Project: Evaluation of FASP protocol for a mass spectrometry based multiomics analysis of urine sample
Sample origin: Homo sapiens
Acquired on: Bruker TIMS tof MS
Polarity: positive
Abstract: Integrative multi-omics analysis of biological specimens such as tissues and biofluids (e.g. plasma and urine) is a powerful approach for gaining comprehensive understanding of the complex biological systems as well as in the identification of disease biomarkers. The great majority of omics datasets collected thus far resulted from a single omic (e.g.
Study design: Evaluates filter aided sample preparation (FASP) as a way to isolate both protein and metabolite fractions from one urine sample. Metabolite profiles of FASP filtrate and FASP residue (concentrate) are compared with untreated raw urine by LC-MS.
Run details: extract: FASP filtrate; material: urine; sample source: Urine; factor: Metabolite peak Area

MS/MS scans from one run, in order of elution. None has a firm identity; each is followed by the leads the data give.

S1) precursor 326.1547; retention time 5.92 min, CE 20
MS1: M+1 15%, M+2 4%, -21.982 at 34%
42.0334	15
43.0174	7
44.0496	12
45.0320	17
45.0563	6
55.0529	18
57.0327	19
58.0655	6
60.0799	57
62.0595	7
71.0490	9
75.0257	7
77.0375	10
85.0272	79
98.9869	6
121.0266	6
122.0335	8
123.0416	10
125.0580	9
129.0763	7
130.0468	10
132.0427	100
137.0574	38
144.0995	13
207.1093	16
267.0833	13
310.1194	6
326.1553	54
Best ion formula, uncertain: C14H25NNaO6+. Another ion of the same compound would help confirm this. (p = 0.83).
Annotated peaks: m/z 326.1553 C14H25NNaO6+ (precursor) | m/z 267.0833 C11H16NaO6+ (loss of C3H9N) | m/z 144.0995 C7H14NO2+ | m/z 130.0468 C3H9NNaO3+ | m/z 71.0490 C4H7O+ | m/z 62.0595 C2H8NO+ | m/z 60.0799 C3H10N+ | m/z 58.0655 C3H8N+ | m/z 57.0327 C3H5O+ | m/z 55.0529 C4H7+ | m/z 45.0320 C2H5O+ | m/z 44.0496 C2H6N+ | m/z 43.0174 C2H3O+ | m/z 42.0334 C2H4N+

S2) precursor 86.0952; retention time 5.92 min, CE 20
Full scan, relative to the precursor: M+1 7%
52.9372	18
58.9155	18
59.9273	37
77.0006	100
Ion formula C5H12N+; adduct and structure open. A better scan would help confirm this. Much of the strong signal is not assigned to this ion.

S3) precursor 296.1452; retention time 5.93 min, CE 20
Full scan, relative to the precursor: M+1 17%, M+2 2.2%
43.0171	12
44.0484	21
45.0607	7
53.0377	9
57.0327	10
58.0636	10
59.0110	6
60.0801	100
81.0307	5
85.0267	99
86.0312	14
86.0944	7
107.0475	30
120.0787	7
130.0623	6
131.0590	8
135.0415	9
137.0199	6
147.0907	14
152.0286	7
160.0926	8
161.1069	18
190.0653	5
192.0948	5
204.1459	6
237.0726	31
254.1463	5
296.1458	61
C15H22NO5+; most likely C15H21NO5 as [M+H]+. No structure assigned. A better scan would help confirm this. (p = 0.70).
Annotated peaks: m/z 296.1458 C15H22NO5+ (precursor) | m/z 237.0726 C12H13O5+ (loss of C3H9N) | m/z 135.0415 C8H7O2+ | m/z 120.0787 C8H10N+ | m/z 107.0475 C7H7O+ | m/z 86.0944 C5H12N+ | m/z 85.0267 C4H5O2+ | m/z 60.0801 C3H10N+ | m/z 59.0110 C2H3O2+ | m/z 58.0636 C3H8N+ | m/z 57.0327 C3H5O+ | m/z 53.0377 C4H5+ | m/z 44.0484 C2H6N+ | m/z 43.0171 C2H3O+

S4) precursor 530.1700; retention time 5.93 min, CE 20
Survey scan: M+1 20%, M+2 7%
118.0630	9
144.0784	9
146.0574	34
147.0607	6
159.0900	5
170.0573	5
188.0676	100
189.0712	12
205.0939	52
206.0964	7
Ranked ion formulas (unconfirmed): C19H32NO16+ 0.25. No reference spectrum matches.

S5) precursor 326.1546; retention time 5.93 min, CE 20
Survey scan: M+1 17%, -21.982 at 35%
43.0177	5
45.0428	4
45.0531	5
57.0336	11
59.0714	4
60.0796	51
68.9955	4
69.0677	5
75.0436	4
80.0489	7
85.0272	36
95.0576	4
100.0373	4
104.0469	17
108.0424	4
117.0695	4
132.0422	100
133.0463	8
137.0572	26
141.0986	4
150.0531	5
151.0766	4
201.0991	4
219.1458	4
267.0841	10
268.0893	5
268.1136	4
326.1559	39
Best ion formula, uncertain: C14H25NNaO6+. Another ion of the same compound would help confirm this. (p = 0.57).
Annotated peaks: m/z 326.1559 C14H25NNaO6+ (precursor) | m/z 267.0841 C11H16NaO6+ (loss of C3H9N) | m/z 104.0469 C5H7NNa+ | m/z 80.0489 C5H6N+ | m/z 75.0436 C3H7O2+ | m/z 69.0677 C5H9+ | m/z 60.0796 C3H10N+ | m/z 57.0336 C3H5O+ | m/z 43.0177 C2H3O+

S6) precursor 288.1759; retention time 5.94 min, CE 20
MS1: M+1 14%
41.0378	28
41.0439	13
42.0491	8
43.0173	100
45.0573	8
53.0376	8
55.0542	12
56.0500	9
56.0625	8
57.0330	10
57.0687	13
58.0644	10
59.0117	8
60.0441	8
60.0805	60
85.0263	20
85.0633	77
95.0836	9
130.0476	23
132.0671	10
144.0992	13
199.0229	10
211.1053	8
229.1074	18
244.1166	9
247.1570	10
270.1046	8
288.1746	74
By mass alone: 60.0805 C3H10N+, 60.0441 C2H6NO+, 59.0117 C2H3O2+, 58.0644 C3H8N+, 57.0687 C4H9+, 57.0330 C3H5O+, 56.0500 C3H6N+, 55.0542 C4H7+, 43.0173 C2H3O+, 41.0378 C3H5+. Ranked ion formulas (unconfirmed): C14H26NO5+ 0.24. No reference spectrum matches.

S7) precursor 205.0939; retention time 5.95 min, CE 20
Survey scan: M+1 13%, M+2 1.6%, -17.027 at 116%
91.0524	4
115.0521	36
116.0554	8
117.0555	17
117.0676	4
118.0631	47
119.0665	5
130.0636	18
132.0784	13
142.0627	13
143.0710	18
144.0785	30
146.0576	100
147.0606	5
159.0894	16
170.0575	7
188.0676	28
[M+H]+ of C11H12N2O2, probably Tryptophan, NC(Cc1c[nH]c2ccccc12)C(=O)O. Likely class: Indoles and derivatives. (p = 0.71).
Annotated peaks: m/z 188.0676 C11H10NO2+ (loss of NH3) | m/z 170.0575 C11H8NO+ (loss of H2O + NH3) | m/z 159.0894 C10H11N2+ tryptophan immonium | m/z 146.0576 C9H8NO+ (loss of C2H5NO) | m/z 144.0785 C10H10N+ (loss of CH3NO2) | m/z 142.0627 C10H8N+ (loss of CH5NO2) | m/z 132.0784 C9H10N+ (piece *Cc1c[nH]c2ccccc12) | m/z 130.0636 C9H8N+ indolylmethyl (quinolinium) | m/z 118.0631 C8H8N+ (piece *c1c[nH]c2ccccc12) | m/z 117.0676 C9H9+ (loss of C2H4N2O2) | m/z 115.0521 C9H7+ (loss of C2H6N2O2)
Structure candidates for C11H12N2O2 [M+H]+, most likely first: Tryptophan, NC(Cc1c[nH]c2ccccc12)C(=O)O (0.71) | something else (0.29)

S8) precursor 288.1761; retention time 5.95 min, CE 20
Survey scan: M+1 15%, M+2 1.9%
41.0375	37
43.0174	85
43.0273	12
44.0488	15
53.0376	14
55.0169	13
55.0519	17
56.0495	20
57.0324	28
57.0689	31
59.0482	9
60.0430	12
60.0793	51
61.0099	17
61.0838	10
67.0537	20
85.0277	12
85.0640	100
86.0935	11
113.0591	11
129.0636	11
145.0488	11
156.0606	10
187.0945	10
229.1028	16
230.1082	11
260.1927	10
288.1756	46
Best ion formula, uncertain: C14H26NO5+. A better scan would help confirm this. (p = 0.73).
Annotated peaks: m/z 288.1756 C14H26NO5+ (precursor) | m/z 187.0945 C9H15O4+ | m/z 145.0488 C6H9O4+ | m/z 113.0591 C6H9O2+ | m/z 85.0640 C5H9O+ | m/z 85.0277 C4H5O2+ | m/z 67.0537 C5H7+ | m/z 60.0793 C3H10N+ | m/z 60.0430 C2H6NO+ | m/z 59.0482 C3H7O+ | m/z 57.0689 C4H9+ | m/z 57.0324 C3H5O+ | m/z 56.0495 C3H6N+ | m/z 55.0169 C3H3O+ | m/z 53.0376 C4H5+ | m/z 44.0488 C2H6N+ | m/z 43.0174 C2H3O+ | m/z 41.0375 C3H5+

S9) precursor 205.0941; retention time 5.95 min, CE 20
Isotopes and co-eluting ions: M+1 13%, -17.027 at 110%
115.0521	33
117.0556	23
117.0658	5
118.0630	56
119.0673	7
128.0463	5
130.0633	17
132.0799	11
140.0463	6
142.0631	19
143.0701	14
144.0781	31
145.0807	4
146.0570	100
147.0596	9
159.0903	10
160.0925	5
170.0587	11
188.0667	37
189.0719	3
Ion formula C11H13N2O2+; adduct and structure open. Likely class: Indoles and derivatives. A better scan would help confirm this. (p = 0.98).
Annotated peaks: m/z 170.0587 C11H8NO+ (loss of H2O + NH3) | m/z 159.0903 C10H11N2+ (loss of CH2O2) | m/z 144.0781 C10H10N+ (loss of CH3NO2) | m/z 142.0631 C10H8N+ (loss of CH5NO2) | m/z 132.0799 C9H10N+ (loss of C2H3NO2) | m/z 130.0633 C9H8N+ (loss of C2H5NO2) | m/z 118.0630 C8H8N+ (loss of C3H5NO2) | m/z 117.0658 C4H9N2O2+ (loss of C7H4) | m/z 115.0521 C9H7+ (loss of C2H6N2O2)

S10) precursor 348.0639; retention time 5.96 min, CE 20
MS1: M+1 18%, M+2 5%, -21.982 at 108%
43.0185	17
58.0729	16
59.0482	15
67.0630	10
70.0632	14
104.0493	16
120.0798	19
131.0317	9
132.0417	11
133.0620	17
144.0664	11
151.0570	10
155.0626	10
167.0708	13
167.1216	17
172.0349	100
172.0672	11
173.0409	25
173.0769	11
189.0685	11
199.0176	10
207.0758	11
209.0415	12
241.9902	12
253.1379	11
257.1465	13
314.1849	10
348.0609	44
Precursor loses C6H8O6 to 172.0349. By mass alone: 70.0632 C4H8N+, 59.0482 C3H7O+, 43.0185 C2H3O+. Formula: undetermined. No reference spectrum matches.

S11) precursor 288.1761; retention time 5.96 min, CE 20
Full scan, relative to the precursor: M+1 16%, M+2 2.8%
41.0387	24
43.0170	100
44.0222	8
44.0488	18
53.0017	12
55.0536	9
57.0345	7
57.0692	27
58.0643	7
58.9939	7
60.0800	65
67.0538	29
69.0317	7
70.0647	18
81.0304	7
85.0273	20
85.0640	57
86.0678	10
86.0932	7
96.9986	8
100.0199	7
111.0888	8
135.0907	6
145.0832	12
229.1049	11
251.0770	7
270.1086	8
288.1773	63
Best ion formula, uncertain: C14H26NO5+. (p = 0.75).
Annotated peaks: m/z 288.1773 C14H26NO5+ (precursor) | m/z 229.1049 C11H17O5+ (loss of C3H9N) | m/z 85.0640 C5H9O+ | m/z 85.0273 C4H5O2+ | m/z 70.0647 C4H8N+ | m/z 69.0317 C4H5O+ | m/z 67.0538 C5H7+ | m/z 60.0800 C3H10N+ | m/z 58.0643 C3H8N+ | m/z 57.0692 C4H9+ | m/z 57.0345 C3H5O+ | m/z 55.0536 C4H7+ | m/z 53.0017 C3HO+ | m/z 44.0488 C2H6N+ | m/z 43.0170 C2H3O+ | m/z 41.0387 C3H5+

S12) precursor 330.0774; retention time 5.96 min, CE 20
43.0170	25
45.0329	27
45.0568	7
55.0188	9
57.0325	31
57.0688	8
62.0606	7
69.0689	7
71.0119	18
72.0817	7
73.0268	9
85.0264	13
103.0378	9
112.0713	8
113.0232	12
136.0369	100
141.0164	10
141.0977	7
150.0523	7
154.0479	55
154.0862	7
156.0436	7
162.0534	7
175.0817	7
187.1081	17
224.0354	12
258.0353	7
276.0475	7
C13H16NO9+; most likely C13H15NO9 as [M+H]+. No structure assigned. Likely class: Organooxygen compounds. A better scan would help confirm this. (p = 0.92).
Annotated peaks: m/z 276.0475 C13H10NO6+ (loss of 3 H2O) | m/z 162.0534 C9H8NO2+ | m/z 156.0436 C10H6NO+ | m/z 154.0862 C8H12NO2+ | m/z 154.0479 C7H8NO3+ | m/z 141.0164 C6H5O4+ | m/z 136.0369 C7H6NO2+ | m/z 113.0232 C5H5O3+ | m/z 103.0378 C4H7O3+ | m/z 85.0264 C4H5O2+ | m/z 73.0268 C3H5O2+ | m/z 72.0817 C4H10N+ | m/z 71.0119 C3H3O2+ | m/z 69.0689 C5H9+ | m/z 62.0606 C2H8NO+ | m/z 57.0688 C4H9+ | m/z 57.0325 C3H5O+ | m/z 55.0188 C3H3O+ | m/z 45.0329 C2H5O+ | m/z 43.0170 C2H3O+

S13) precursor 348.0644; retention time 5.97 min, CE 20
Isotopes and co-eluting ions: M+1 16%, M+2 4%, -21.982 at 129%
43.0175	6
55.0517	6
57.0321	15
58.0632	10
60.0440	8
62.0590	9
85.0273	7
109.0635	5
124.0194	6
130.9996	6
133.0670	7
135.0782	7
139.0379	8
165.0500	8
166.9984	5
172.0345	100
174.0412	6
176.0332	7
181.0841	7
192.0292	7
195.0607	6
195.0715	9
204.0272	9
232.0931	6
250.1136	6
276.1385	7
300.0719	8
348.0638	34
Precursor loses C6H8O6 to 172.0345. By mass alone: 62.0590 C2H8NO+, 60.0440 C2H6NO+, 58.0632 C3H8N+, 57.0321 C3H5O+, 43.0175 C2H3O+. Ranked ion formulas (unconfirmed): C14H15NNaO8+ 0.24. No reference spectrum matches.

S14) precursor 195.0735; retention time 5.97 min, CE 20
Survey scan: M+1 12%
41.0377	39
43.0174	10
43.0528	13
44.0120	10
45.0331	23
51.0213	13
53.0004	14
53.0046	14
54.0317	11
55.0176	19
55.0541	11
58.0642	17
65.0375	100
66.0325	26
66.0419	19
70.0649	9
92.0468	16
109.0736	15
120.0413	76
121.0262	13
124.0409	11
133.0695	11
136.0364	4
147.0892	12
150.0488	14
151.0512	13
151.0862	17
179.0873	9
[M+H]+ of C9H10N2O3; best candidate, uncertain: 4-Aminohippuric acid, Nc1ccc(C(=O)NCC(=O)O)cc1. A better scan would help confirm this. (p = 0.57).
Annotated peaks: m/z 151.0862 C8H11N2O+ (loss of CO2) | m/z 151.0512 C7H7N2O2+ (loss of C2H4O) | m/z 121.0262 C7H5O2+ (loss of C2H6N2O) | m/z 109.0736 C6H9N2+ (loss of C3H2O3) | m/z 70.0649 C4H8N+ | m/z 66.0325 C4H4N+ | m/z 65.0375 C5H5+ | m/z 58.0642 C3H8N+ | m/z 55.0541 C4H7+ | m/z 55.0176 C3H3O+ | m/z 54.0317 C3H4N+ | m/z 53.0004 C3HO+ | m/z 51.0213 C4H3+ | m/z 45.0331 C2H5O+ | m/z 44.0120 CH2NO+ | m/z 43.0528 C3H7+ | m/z 43.0174 C2H3O+ | m/z 41.0377 C3H5+
Structure candidates for C9H10N2O3 [M+H]+, most likely first: 4-Aminohippuric acid, Nc1ccc(C(=O)NCC(=O)O)cc1 (0.57) | something else (0.43)

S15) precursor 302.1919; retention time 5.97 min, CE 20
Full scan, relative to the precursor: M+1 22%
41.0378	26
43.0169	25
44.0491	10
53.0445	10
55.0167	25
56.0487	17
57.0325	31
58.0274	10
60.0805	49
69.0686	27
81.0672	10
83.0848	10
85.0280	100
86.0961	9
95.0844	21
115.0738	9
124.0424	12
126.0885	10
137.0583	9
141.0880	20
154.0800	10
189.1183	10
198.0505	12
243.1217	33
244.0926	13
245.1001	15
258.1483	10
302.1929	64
Best ion formula, uncertain: C15H28NO5+. (p = 0.58).
Annotated peaks: m/z 302.1929 C15H28NO5+ (precursor) | m/z 243.1217 C12H19O5+ (loss of C3H9N) | m/z 137.0583 C8H9O2+ | m/z 115.0738 C6H11O2+ | m/z 95.0844 C7H11+ | m/z 86.0961 C5H12N+ | m/z 85.0280 C4H5O2+ | m/z 83.0848 C6H11+ | m/z 69.0686 C5H9+ | m/z 60.0805 C3H10N+ | m/z 58.0274 C2H4NO+ | m/z 57.0325 C3H5O+ | m/z 56.0487 C3H6N+ | m/z 55.0167 C3H3O+ | m/z 44.0491 C2H6N+ | m/z 43.0169 C2H3O+ | m/z 41.0378 C3H5+

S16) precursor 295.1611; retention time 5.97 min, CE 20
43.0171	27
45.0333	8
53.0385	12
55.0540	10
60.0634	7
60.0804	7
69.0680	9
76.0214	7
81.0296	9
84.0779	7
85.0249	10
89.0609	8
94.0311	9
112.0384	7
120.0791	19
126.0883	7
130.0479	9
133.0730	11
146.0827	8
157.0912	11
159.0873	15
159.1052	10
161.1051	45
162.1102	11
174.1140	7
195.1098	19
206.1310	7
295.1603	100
By mass alone: 89.0609 C4H9O2+, 69.0680 C5H9+, 60.0804 C3H10N+, 55.0540 C4H7+, 45.0333 C2H5O+, 43.0171 C2H3O+. Often a marker: 89.0609 (polyethylene glycol unit); isomers are possible. Ranked ion formulas (unconfirmed): C15H23N2O4+ 0.09. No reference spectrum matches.

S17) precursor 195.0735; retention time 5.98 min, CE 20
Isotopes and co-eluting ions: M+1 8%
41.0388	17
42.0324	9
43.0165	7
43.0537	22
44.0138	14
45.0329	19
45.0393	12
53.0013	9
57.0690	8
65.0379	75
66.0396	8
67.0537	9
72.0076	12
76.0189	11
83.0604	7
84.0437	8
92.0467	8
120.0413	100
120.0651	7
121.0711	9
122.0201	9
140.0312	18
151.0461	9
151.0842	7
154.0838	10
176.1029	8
Best ion formula, uncertain: C9H11N2O3+. (p = 0.73).
Annotated peaks: m/z 151.0842 C8H11N2O+ (loss of CO2) | m/z 84.0437 C4H6NO+ | m/z 83.0604 C4H7N2+ | m/z 72.0076 C2H2NO2+ | m/z 67.0537 C5H7+ | m/z 65.0379 C5H5+ | m/z 53.0013 C3HO+ | m/z 45.0329 C2H5O+ | m/z 44.0138 CH2NO+ | m/z 43.0537 C3H7+ | m/z 43.0165 C2H3O+ | m/z 42.0324 C2H4N+ | m/z 41.0388 C3H5+

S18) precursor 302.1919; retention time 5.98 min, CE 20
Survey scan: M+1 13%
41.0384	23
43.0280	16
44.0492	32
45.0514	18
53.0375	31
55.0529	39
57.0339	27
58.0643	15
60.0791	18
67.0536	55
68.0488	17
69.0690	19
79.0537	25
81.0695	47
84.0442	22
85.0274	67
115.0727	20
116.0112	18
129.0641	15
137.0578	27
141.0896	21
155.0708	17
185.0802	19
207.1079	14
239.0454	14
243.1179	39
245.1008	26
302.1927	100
Best ion formula, uncertain: C15H28NO5+. A better scan would help confirm this. (p = 0.78).
Annotated peaks: m/z 302.1927 C15H28NO5+ (precursor) | m/z 185.0802 C9H13O4+ | m/z 155.0708 C8H11O3+ | m/z 141.0896 C8H13O2+ | m/z 137.0578 C8H9O2+ | m/z 85.0274 C4H5O2+ | m/z 84.0442 C4H6NO+ | m/z 81.0695 C6H9+ | m/z 79.0537 C6H7+ | m/z 69.0690 C5H9+ | m/z 68.0488 C4H6N+ | m/z 67.0536 C5H7+ | m/z 60.0791 C3H10N+ | m/z 58.0643 C3H8N+ | m/z 57.0339 C3H5O+ | m/z 55.0529 C4H7+ | m/z 53.0375 C4H5+ | m/z 44.0492 C2H6N+ | m/z 41.0384 C3H5+

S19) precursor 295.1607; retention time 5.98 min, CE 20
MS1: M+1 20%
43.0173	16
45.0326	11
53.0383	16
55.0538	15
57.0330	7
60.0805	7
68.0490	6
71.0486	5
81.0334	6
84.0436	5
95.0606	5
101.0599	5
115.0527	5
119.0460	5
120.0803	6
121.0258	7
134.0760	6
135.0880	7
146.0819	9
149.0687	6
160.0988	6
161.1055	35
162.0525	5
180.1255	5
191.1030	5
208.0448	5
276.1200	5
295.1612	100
Best ion formula, uncertain: C15H23N2O4+. The call may need more than this one scan. (p = 0.57).
Annotated peaks: m/z 295.1612 C15H23N2O4+ (precursor) | m/z 191.1030 C7H15N2O4+ | m/z 162.0525 C9H8NO2+ | m/z 161.1055 C10H13N2+ | m/z 149.0687 C8H9N2O+ | m/z 146.0819 C6H12NO3+ | m/z 120.0803 C8H10N+ | m/z 119.0460 C3H7N2O3+ | m/z 115.0527 C9H7+ | m/z 101.0599 C5H9O2+ | m/z 95.0606 C5H7N2+ | m/z 84.0436 C4H6NO+ | m/z 81.0334 C5H5O+ | m/z 71.0486 C4H7O+ | m/z 68.0490 C4H6N+ | m/z 60.0805 C3H10N+ | m/z 57.0330 C3H5O+ | m/z 55.0538 C4H7+ | m/z 53.0383 C4H5+ | m/z 45.0326 C2H5O+ | m/z 43.0173 C2H3O+
